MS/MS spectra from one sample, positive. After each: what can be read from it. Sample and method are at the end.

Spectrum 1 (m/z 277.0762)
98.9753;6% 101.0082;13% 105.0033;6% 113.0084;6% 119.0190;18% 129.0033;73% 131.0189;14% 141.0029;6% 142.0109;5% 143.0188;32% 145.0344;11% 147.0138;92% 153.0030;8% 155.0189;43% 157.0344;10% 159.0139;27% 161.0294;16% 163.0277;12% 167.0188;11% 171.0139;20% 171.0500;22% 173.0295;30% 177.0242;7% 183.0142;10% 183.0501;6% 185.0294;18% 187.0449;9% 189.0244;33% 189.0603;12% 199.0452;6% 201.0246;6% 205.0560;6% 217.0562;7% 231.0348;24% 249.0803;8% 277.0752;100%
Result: Precursor loses C2H6O to 231.0348, C5H8O4 to 145.0344, C6H10O4 to 131.0189. Retention 0.4 min.

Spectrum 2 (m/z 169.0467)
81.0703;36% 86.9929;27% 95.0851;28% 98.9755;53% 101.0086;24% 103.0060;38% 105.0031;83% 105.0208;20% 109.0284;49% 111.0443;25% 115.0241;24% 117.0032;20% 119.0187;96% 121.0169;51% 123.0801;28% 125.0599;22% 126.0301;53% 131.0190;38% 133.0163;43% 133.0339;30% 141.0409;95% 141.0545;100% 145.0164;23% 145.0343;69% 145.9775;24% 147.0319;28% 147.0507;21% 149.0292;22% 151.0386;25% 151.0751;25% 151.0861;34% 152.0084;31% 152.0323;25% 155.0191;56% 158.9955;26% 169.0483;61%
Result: Composition C6H10NaO4+; not identified further. A better scan would help confirm this. Retention 0.4 min.

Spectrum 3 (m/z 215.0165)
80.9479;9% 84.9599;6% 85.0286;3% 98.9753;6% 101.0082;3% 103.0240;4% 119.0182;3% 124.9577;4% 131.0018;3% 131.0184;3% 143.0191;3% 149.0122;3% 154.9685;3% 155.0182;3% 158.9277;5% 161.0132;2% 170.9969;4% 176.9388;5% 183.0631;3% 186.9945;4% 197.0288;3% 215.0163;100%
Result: Ion formula probably C6H8NaO7+. A better scan would help confirm this. Retention 0.4 min.

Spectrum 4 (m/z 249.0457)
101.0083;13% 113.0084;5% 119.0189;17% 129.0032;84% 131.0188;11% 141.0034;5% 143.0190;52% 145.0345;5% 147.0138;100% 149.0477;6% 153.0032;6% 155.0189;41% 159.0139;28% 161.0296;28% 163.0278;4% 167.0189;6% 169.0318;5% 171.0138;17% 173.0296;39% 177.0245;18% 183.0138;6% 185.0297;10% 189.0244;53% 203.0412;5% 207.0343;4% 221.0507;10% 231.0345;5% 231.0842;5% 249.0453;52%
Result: Precursor loses CO to 221.0507, C2H4O2 to 189.0244. Retention 0.4 min.

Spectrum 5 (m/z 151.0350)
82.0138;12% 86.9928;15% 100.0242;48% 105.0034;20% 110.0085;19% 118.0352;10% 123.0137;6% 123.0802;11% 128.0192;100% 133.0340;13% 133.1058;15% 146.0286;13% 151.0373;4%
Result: Probably not a sample metabolite as such: magnesium adduct ion, MgC5H7N2O2+. Retention 0.4 min.

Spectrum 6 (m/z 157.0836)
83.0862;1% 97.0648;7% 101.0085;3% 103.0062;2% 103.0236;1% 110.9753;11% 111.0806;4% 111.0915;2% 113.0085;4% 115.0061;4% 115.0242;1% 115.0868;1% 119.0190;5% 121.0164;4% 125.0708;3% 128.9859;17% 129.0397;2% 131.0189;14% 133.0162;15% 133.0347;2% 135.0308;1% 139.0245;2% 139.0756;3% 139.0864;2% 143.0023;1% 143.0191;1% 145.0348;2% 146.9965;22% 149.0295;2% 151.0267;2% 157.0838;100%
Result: Small ions: 125.0708 C6H9N2O+, 115.0868 C5H11N2O+, 111.0915 C6H11N2+. Retention 0.4 min.

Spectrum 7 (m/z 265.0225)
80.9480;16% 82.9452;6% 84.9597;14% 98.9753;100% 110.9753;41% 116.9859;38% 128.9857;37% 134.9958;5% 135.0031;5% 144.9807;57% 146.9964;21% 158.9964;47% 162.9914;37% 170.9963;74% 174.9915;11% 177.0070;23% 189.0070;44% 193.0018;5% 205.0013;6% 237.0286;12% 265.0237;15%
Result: Probably not a sample metabolite as such: calcium adduct ion, CaC7H13O8+. Retention 0.3 min.

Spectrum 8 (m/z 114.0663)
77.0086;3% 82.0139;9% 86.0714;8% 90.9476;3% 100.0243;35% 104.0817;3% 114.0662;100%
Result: Ion formula probably C4H8N3O+. Retention 0.3 min.

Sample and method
Species named by the depositors: Homo sapiens
Acquired on: Q Exactive
This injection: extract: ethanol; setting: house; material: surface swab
Project: Homechem LCMS data
